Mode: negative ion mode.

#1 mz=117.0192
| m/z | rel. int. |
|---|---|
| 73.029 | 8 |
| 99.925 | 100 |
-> The ion is C4H5O4-. Much of the strong signal is not assigned to this ion. The spectrum may be mixed. Elutes at 3.6 min. Collision energy 35.

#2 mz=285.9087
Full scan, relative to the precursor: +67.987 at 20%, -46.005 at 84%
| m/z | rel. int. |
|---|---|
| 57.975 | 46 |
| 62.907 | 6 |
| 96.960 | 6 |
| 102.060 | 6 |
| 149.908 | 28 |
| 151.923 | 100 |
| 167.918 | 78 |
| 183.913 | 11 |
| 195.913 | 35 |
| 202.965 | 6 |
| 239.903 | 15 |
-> Reads as inorganic or metal-containing ion. (p = 0.80). Elutes at 3.6 min. Collision energy 35.

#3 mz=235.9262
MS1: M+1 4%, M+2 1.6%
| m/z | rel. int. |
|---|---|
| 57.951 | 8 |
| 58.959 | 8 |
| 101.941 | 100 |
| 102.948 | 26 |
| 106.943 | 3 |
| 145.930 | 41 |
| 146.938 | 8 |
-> Reads as inorganic or metal-containing ion. (p = 0.80). Elutes at 3.6 min. Collision energy 35.

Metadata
Sample origin: Homo sapiens
Instrument: Thermo Fusion Tribrid Orbitrap
Study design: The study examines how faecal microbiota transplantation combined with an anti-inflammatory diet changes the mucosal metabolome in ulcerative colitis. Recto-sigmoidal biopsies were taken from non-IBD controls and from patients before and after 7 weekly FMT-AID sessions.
Treatment: none (non-IBD control)
Clinical group: non-IBD control
Material: colon biopsy
Run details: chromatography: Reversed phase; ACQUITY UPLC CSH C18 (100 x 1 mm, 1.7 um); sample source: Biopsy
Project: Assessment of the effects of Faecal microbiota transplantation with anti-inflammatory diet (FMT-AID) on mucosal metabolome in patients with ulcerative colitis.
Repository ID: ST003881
